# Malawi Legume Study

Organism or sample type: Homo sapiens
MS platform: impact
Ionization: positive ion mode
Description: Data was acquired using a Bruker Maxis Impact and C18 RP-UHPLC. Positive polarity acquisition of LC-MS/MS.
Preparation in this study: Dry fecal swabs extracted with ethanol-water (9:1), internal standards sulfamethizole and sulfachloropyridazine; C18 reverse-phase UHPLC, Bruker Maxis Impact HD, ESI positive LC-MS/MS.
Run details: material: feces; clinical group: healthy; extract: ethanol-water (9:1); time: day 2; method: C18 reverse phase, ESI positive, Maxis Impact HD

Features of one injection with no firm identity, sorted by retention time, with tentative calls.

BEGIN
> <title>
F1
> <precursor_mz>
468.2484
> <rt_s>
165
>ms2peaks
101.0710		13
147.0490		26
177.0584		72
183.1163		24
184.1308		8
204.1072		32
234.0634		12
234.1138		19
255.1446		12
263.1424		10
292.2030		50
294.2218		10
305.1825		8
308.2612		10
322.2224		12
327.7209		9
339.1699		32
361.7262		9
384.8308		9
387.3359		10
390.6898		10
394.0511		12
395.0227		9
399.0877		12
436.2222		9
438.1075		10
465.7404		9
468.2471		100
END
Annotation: Tentative composition C26H34N3O5+.

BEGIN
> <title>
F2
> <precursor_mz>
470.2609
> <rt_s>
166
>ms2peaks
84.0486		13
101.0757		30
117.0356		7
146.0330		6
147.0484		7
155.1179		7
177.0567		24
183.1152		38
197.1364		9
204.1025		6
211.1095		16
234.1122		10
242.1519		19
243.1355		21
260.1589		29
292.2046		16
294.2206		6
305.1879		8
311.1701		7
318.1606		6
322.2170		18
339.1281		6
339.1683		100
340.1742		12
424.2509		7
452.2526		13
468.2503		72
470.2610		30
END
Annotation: Tentative composition C21H36N5O7+. This scan alone may not settle the call.
Fragment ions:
m/z 470.2610 precursor
m/z 452.2526 C21H34N5O6+ (H2O lost)
m/z 339.1281 C14H19N4O6+
m/z 311.1701 C14H23N4O4+
m/z 305.1879 C17H25N2O3+
m/z 260.1589 C11H22N3O4+
m/z 243.1355 C11H19N2O4+
m/z 234.1122 C13H16NO3+
m/z 211.1095 C10H15N2O3+
m/z 204.1025 C12H14NO2+
m/z 155.1179 C8H15N2O+

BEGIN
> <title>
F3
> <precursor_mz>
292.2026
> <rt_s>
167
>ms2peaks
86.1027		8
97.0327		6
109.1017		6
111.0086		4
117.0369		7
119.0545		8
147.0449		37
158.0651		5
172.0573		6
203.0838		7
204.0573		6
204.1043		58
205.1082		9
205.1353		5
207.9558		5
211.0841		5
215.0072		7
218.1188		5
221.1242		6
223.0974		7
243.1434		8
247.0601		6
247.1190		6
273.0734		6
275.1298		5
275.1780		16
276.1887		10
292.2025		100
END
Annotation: Tentative composition C16H26N3O2+. Possibly formed in the source.

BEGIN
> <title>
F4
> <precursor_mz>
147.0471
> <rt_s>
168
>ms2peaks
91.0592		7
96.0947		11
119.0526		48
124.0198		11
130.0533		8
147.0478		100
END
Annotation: Tentative composition C6H11O2S+.
Fragment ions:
m/z 147.0478 precursor
m/z 119.0526 C5H11OS+ (CO lost)

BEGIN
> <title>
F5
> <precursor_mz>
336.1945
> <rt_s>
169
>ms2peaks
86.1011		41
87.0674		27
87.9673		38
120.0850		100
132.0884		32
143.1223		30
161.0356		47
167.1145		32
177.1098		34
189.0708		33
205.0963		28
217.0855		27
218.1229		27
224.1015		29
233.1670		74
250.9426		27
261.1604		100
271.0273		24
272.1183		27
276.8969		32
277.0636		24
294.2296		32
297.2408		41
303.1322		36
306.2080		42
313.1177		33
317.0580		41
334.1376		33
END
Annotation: Tentative composition C17H26N3O4+. This scan alone may not settle the call. Much of the strong signal is not assigned to this ion.

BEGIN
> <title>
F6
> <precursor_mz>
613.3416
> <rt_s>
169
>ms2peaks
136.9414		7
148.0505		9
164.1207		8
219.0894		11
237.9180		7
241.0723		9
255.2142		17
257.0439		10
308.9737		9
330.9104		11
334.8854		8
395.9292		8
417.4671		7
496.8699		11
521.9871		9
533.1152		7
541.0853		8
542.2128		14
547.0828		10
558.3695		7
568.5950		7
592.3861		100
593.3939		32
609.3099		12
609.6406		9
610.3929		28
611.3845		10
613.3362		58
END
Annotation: Tentative composition C26H54NaO14+. This ion alone may not settle the call. Much of the strong signal is not assigned to this ion.

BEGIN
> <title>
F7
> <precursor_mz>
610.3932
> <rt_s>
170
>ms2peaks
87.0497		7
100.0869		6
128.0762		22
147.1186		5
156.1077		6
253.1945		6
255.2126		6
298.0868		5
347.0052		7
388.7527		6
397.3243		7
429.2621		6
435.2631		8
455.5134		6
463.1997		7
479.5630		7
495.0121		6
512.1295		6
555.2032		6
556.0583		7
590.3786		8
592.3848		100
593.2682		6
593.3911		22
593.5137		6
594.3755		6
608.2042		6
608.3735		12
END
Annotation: Tentative composition C33H56NO9+. Likely class: Steroids and steroid derivatives. This scan alone may not settle the call.
Fragment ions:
m/z 592.3848 C33H54NO8+ (H2O lost)
m/z 255.2126 C19H27+
m/z 253.1945 C19H25+

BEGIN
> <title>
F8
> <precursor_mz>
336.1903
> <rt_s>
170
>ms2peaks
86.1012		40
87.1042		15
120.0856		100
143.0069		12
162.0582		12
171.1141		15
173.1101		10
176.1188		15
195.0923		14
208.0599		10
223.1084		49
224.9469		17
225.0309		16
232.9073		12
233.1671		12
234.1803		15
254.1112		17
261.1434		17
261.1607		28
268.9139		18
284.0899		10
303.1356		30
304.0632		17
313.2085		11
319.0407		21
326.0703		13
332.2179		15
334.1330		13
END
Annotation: Tentative composition C17H26N3O4+. This scan alone may not settle the call. Much of the strong signal is not assigned to this ion.
